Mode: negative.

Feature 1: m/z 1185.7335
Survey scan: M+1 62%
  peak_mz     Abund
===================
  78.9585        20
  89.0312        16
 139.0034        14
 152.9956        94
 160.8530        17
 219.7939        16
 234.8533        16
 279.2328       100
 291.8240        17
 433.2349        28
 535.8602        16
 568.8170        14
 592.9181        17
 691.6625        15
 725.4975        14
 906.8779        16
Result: Best ion formula, uncertain: C63H111O16P2-. Estimated probability 0.60. RT 13.4 min. CE 30.
Candidates for C63H112O16P2 [M-H]-, with the chance of each: CCCCCC=CCC=CCCCCCCCC(=O)OCC(O)COP(=O)(O)OCC(O)COP(=O)(O)OCC(COC(=O)CCCCCCCC=CCC=CCCCCC)OC(=O)CCCCCCCC=CCC=CCCCCC (0.43); something else (0.57)

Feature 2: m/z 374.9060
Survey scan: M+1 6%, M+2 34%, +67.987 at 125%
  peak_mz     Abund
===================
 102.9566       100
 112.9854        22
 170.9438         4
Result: Probably not a sample metabolite as such: salt cluster ion, C5H5O10ClNa5-. Estimated probability 0.97. RT 13.5 min. CE 30.

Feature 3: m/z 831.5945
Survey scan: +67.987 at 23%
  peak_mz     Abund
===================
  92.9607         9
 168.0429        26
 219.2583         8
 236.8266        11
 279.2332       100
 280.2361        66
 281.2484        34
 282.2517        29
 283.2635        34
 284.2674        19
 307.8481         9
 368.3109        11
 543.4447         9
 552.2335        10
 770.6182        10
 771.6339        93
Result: The ion is C45H85NO10P-. The selected precursor is its M+1 isotope peak. RT 13.5 min. CE 30.

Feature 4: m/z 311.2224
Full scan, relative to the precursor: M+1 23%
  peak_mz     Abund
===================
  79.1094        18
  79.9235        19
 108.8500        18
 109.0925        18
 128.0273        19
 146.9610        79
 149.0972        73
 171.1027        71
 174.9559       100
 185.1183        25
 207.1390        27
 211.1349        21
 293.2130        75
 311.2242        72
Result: Best ion formula, uncertain: C18H31O4-. Estimated probability 0.67. RT 13.5 min. CE 30.

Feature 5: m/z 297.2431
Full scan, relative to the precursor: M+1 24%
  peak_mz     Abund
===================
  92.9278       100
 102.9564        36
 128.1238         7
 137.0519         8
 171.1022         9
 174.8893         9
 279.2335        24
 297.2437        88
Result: Reads as inorganic or metal-containing ion. Estimated probability 0.80. RT 13.5 min. CE 30.

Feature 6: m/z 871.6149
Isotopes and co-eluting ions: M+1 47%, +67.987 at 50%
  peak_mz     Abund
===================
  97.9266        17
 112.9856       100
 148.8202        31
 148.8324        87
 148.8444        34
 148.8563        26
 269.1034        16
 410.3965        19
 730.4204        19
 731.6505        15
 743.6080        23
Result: Best ion formula, uncertain: C45H89N2NaO10P-. Another ion of the same compound would help confirm this. Some main peaks are unassigned, so the spectrum may be mixed. RT 13.5 min. CE 30.

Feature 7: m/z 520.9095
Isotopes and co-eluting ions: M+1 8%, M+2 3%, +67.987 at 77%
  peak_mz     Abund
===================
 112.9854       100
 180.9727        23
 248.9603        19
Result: Reads as inorganic or metal-containing ion. Estimated probability 0.80. RT 13.5 min. CE 30.

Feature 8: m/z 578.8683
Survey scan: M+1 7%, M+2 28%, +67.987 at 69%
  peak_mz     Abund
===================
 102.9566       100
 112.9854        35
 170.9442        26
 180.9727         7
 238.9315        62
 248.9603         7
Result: Reads as inorganic or metal-containing ion. Estimated probability 0.80. RT 13.5 min. CE 30.

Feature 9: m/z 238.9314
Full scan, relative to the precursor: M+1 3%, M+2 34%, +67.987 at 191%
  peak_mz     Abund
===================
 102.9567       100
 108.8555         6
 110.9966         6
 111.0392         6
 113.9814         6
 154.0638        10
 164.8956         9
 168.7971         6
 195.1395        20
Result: Reads as inorganic or metal-containing ion. A better scan would help confirm this. Estimated probability 0.78. RT 13.5 min. CE 30.

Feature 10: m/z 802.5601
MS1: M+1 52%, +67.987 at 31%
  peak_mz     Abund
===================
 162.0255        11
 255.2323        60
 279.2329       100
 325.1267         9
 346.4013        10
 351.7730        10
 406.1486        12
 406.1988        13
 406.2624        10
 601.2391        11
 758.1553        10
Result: Tentatively the lipid PC 34:2 (C42H80NO8P, [M+HCOO]-). Estimated probability 0.61. RT 13.5 min. CE 30.

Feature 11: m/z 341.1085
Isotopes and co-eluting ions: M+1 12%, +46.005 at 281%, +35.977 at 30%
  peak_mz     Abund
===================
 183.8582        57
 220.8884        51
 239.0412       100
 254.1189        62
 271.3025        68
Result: Best ion formula, uncertain: C12H21O11-. Some main peaks are unassigned, so the spectrum may be mixed. RT 13.5 min. CE 30.

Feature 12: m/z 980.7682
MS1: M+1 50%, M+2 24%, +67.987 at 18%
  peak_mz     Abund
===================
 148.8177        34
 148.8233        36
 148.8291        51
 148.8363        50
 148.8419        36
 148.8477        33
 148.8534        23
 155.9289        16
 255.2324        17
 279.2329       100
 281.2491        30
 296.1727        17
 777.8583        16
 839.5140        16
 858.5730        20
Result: Best ion formula, uncertain: C57H107NO9P-. Some main peaks are unassigned, so the spectrum may be mixed. RT 13.5 min. CE 30.

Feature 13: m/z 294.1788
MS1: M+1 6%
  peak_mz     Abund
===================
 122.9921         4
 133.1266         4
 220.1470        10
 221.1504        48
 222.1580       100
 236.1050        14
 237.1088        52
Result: The ion is C17H25O4-. The selected precursor is its M+1 isotope peak. RT 13.5 min. CE 30.

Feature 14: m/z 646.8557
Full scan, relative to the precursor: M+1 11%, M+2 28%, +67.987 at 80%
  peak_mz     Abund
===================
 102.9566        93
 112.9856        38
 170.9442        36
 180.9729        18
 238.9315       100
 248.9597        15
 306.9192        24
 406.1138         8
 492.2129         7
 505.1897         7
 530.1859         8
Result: Reads as inorganic or metal-containing ion. Estimated probability 0.80. RT 13.5 min. CE 30.

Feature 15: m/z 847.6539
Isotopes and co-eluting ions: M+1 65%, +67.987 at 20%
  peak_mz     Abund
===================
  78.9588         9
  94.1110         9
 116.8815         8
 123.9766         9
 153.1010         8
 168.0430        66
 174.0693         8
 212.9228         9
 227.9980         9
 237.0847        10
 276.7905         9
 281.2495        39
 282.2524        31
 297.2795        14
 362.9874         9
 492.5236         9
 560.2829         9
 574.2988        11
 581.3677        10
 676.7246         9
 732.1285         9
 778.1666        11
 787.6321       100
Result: Mass differences fit C2H4O2 to 787.6321. Likely the lipid SM 40:1;O3 (C45H91N2O7P, [M+HCOO]-). Estimated probability 0.74. RT 13.5 min. CE 30.

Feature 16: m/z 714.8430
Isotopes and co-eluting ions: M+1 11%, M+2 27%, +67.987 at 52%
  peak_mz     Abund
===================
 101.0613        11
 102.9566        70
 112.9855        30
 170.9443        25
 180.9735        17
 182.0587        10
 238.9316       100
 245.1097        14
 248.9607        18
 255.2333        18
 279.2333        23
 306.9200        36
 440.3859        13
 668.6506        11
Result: Probably not a sample metabolite as such: salt cluster ion, C10H10O20ClNa10-. Estimated probability 0.77. RT 13.5 min. CE 30.

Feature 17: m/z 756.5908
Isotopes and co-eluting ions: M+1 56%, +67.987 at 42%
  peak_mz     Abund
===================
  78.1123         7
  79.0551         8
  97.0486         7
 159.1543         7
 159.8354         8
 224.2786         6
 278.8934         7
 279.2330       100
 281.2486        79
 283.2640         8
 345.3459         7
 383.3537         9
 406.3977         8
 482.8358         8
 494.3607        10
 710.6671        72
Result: Likely formula C43H84NO7P ([M-H]-, ion C43H83NO7P-). Class: Glycerophospholipids. Estimated probability 0.79. RT 13.5 min. CE 30.

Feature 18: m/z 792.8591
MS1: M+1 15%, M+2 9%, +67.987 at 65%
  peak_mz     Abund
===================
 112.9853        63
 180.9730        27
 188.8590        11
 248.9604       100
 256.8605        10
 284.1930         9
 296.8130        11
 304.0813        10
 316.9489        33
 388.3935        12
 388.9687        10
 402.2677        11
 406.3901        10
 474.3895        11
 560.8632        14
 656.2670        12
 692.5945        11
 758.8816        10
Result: Probably not a sample metabolite as such: salt cluster ion, C12H8O20F6Na9-. Estimated probability 0.64. RT 13.5 min. CE 30.

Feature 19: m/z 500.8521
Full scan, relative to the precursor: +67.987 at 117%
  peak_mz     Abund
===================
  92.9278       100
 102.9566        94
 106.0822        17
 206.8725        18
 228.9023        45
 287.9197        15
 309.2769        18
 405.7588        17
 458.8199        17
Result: Probably not a sample metabolite as such: salt cluster ion, C6O6Cl2F9Na4-. Estimated probability 0.84. RT 13.5 min. CE 30.

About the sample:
Sample origin: Helicoverpa armigera
Acquired on: Thermo Fusion Tribrid Orbitrap
Preparation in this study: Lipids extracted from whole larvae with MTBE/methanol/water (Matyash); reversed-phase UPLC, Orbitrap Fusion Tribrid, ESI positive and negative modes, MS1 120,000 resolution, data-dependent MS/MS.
Method: negative mode
Treatment: artificial diet with rCanPI-7 protease inhibitor
Material: whole larvae
Medium: artificial diet
Time: early response (0.5-6 h)
Data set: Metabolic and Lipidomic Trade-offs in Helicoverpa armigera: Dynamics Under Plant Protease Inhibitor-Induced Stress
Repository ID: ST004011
